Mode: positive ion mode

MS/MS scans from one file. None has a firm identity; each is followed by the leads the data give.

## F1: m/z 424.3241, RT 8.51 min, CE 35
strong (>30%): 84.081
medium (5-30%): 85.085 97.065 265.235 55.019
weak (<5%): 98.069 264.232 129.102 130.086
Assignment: Best ion formula, uncertain: C24H43N2O4+. What was isolated is the M+1 isotope of that ion. (p = 0.86)

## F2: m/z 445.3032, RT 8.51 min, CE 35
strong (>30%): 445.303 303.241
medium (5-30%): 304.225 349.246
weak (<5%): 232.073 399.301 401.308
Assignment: Best ion formula, uncertain: C24H42N2NaO4+. (p = 0.74).
Peaks: m/z 303.241 C17H32N2NaO+; m/z 304.225 C17H31NNaO2+; m/z 445.303 precursor

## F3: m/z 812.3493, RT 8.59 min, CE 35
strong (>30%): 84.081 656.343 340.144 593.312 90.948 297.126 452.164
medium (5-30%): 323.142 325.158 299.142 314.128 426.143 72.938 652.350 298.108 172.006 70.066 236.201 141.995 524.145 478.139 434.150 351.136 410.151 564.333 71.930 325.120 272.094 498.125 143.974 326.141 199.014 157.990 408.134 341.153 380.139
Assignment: Low-mass fragments fit 84.081 C5H10N+.
